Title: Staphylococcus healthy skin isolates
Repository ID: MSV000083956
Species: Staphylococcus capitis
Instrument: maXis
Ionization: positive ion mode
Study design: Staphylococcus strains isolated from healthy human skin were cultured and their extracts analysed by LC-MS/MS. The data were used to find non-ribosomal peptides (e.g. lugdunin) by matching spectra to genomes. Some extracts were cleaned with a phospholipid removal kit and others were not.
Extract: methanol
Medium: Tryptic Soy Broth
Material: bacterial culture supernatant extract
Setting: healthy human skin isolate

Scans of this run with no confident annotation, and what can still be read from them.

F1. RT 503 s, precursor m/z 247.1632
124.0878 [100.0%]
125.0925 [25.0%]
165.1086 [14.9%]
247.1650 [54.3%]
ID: Tentative composition C12H19N6+. This scan alone may not settle the call. Estimated probability 0.84.
Annotated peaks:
124.0878: C6H10N3+
247.1650: precursor

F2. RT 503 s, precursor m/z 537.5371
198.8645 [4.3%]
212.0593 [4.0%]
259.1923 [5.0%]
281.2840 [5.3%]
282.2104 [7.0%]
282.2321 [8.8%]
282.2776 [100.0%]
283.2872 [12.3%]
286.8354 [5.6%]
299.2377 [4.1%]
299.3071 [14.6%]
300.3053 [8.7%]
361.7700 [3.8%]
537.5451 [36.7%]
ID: Tentatively N-[2-(hexadecanoylamino)ethyl]hexadecanamide, CCCCCCCCCCCCCCCC(=O)NCCNC(=O)CCCCCCCCCCCCCCC or a related isomer (C34H68N2O2, [M+H]+). Estimated probability 0.61.
Annotated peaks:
281.2840: C19H37O+
282.2776: C18H36NO+
299.3071: C18H39N2O+
Chance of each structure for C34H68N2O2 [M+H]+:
N-[2-(hexadecanoylamino)ethyl]hexadecanamide, CCCCCCCCCCCCCCCC(=O)NCCNC(=O)CCCCCCCCCCCCCCC: 0.61
none of these: 0.39

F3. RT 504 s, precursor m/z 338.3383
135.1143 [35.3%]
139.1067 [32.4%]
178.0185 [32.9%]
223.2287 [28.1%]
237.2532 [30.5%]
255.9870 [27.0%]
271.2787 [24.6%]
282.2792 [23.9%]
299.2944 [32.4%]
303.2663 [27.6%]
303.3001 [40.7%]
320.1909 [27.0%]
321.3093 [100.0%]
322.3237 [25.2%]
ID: Composition C22H44NO+; not identified further. This scan alone may not settle the call.

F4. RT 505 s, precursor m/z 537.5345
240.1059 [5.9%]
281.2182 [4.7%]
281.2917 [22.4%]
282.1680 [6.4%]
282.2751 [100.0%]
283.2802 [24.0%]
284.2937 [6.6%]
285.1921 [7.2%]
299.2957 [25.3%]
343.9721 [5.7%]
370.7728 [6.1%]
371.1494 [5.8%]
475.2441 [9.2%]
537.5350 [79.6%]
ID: Composition C34H69N2O2+; not identified further. This scan alone may not settle the call.

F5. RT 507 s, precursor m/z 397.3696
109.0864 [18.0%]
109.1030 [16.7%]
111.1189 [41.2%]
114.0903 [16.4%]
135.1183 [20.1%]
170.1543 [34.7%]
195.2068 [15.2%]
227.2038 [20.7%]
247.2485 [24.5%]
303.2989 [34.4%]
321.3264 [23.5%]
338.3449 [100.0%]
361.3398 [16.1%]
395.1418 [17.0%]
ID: Low-mass fragments fit 135.1183 C10H15+. Formula: undetermined. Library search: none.

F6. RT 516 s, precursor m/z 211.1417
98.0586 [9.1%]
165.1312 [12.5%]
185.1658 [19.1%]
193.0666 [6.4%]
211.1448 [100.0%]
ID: Tentative composition C11H19N2O2+. This scan alone may not settle the call.

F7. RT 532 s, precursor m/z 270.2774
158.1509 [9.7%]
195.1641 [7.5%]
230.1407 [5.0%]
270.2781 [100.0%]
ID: Tentative composition C17H36NO+. This scan alone may not settle the call.

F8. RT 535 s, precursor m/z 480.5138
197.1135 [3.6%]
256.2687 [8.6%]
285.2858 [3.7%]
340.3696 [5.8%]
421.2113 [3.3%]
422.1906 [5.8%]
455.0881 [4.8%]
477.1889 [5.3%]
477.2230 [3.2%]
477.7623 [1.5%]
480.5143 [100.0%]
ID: Tentative composition C32H66NO+. This scan alone may not settle the call.

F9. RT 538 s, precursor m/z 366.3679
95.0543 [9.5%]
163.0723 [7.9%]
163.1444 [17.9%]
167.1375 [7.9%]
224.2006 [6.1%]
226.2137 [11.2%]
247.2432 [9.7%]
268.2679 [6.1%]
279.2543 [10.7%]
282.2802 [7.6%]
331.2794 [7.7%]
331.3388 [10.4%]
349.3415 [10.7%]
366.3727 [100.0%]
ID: Tentative composition C24H48NO+. This scan alone may not settle the call.

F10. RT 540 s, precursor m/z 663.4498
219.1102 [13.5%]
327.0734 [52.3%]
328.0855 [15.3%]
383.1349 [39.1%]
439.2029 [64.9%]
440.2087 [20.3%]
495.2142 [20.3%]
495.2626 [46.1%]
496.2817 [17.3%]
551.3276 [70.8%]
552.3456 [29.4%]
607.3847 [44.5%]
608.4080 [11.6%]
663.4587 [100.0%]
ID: Ion C42H64O4P+, likely [M+H]+ of C42H63O4P; structure open.

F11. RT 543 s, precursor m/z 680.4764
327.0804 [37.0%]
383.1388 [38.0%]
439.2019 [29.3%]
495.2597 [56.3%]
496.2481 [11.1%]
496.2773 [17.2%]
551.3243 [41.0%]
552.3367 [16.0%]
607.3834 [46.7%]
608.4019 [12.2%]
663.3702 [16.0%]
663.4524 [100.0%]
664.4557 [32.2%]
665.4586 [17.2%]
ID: Likely Tris(2,4-di-tert-butylphenyl)phosphate, CC(C)(C)c1ccc(OP(=O)(Oc2ccc(C(C)(C)C)cc2C(C)(C)C)Oc2ccc(C(C)(C)C)cc2C(C)(C)C)c(C(C)(C)C)c1 (C42H63O4P, [M+NH4]+). Estimated probability 0.79.
Annotated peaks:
383.1388: C22H24O4P+
439.2019: C26H32O4P+
495.2597: C30H40O4P+
551.3243: C34H48O4P+
607.3834: C38H56O4P+ (C4H11N lost)
663.4524: C42H64O4P+ (NH3 lost)
Chance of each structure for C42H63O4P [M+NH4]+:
Tris(2,4-di-tert-butylphenyl)phosphate, CC(C)(C)c1ccc(OP(=O)(Oc2ccc(C(C)(C)C)cc2C(C)(C)C)Oc2ccc(C(C)(C)C)cc2C(C)(C)C)c(C(C)(C)C)c1: 0.79
none of these: 0.21

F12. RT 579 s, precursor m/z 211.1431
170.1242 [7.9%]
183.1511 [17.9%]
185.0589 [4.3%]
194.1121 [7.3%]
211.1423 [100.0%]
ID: Tentative composition C11H19N2O2+.

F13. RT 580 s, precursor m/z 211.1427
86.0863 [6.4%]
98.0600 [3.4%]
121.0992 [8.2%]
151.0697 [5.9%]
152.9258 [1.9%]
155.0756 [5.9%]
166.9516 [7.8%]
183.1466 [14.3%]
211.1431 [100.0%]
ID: Composition C11H19N2O2+; not identified further. This scan alone may not settle the call.

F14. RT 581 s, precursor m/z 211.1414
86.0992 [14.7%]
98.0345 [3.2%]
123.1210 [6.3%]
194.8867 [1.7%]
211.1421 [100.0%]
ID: Composition C11H19N2O2+; not identified further. This scan alone may not settle the call.

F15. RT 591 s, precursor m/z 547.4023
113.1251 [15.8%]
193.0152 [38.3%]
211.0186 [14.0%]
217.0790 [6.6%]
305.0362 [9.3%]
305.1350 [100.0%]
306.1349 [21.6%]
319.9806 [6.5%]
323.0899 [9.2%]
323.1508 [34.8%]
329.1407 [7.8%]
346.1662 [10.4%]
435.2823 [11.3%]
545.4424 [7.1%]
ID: Ion C33H55O6+, likely [M+H]+ of C33H54O6; structure open. Likely class: Benzene and substituted derivatives. Estimated probability 0.86.
Annotated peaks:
305.1350: C17H21O5+
323.1508: C17H23O6+
Chance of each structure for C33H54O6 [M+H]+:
Tris(2-ethylhexyl)trimellitate, CCCCC(CC)COC(=O)c1ccc(C(=O)OCC(CC)CCCC)c(C(=O)OCC(CC)CCCC)c1: 0.22
trioctyl benzene-1,2,4-tricarboxylate, CCCCCCCCOC(=O)c1ccc(C(=O)OCCCCCCCC)c(C(=O)OCCCCCCCC)c1: 0.12
none of these: 0.66

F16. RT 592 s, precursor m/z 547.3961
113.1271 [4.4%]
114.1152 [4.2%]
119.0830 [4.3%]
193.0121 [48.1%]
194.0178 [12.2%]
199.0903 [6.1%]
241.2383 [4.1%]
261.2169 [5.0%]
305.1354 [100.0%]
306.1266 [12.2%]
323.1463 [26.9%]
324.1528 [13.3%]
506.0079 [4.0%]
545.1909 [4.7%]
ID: Tentatively Tris(2-ethylhexyl)trimellitate, CCCCC(CC)COC(=O)c1ccc(C(=O)OCC(CC)CCCC)c(C(=O)OCC(CC)CCCC)c1 or a related isomer (C33H54O6, [M+H]+). This scan alone may not settle the call. Estimated probability 0.54.
Annotated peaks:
193.0121: C9H5O5+
305.1354: C17H21O5+
323.1463: C17H23O6+
Chance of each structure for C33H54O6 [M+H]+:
Tris(2-ethylhexyl)trimellitate, CCCCC(CC)COC(=O)c1ccc(C(=O)OCC(CC)CCCC)c(C(=O)OCC(CC)CCCC)c1: 0.19
trioctyl benzene-1,2,4-tricarboxylate, CCCCCCCCOC(=O)c1ccc(C(=O)OCCCCCCCC)c(C(=O)OCCCCCCCC)c1: 0.13
CCCCCC(C)COC(=O)c1ccc(C(=O)OCCC(C)CCCC)c(C(=O)OCCCCC(C)CC)c1: 0.04
tris(2-methylheptyl) benzene-1,2,4-tricarboxylate, CCCCCC(C)COC(=O)c1ccc(C(=O)OCC(C)CCCCC)c(C(=O)OCC(C)CCCCC)c1: 0.04
none of these: 0.60

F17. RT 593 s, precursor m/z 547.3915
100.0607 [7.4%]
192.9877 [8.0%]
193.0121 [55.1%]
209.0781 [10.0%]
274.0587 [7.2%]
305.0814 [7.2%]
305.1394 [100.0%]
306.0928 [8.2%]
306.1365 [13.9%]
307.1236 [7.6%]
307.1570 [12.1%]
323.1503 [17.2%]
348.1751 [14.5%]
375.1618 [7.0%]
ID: Ion C33H55O6+, likely [M+H]+ of C33H54O6; structure open. Likely class: Benzene and substituted derivatives. This scan alone may not settle the call. Estimated probability 0.85.
Annotated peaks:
193.0121: C9H5O5+
209.0781: C11H13O4+
305.1394: C17H21O5+
307.1570: C17H23O5+
323.1503: C17H23O6+
Chance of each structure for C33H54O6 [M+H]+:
Tris(2-ethylhexyl)trimellitate, CCCCC(CC)COC(=O)c1ccc(C(=O)OCC(CC)CCCC)c(C(=O)OCC(CC)CCCC)c1: 0.19
trioctyl benzene-1,2,4-tricarboxylate, CCCCCCCCOC(=O)c1ccc(C(=O)OCCCCCCCC)c(C(=O)OCCCCCCCC)c1: 0.13
tris(2-methylheptyl) benzene-1,2,4-tricarboxylate, CCCCCC(C)COC(=O)c1ccc(C(=O)OCC(C)CCCCC)c(C(=O)OCC(C)CCCCC)c1: 0.12
CCCCCC(C)COC(=O)c1ccc(C(=O)OCCC(C)CCCC)c(C(=O)OCCCCC(C)CC)c1: 0.03
none of these: 0.53

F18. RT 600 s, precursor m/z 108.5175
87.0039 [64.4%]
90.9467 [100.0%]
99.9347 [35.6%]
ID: Likely inorganic or metal-containing ion. This scan alone may not settle the call. Estimated probability 0.78.

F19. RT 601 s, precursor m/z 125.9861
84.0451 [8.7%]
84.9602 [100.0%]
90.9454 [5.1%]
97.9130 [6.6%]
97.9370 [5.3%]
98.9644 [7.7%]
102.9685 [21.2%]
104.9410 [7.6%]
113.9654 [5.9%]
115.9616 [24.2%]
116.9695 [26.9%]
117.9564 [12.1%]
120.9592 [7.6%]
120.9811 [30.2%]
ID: Likely inorganic or metal-containing ion. Estimated probability 0.80.
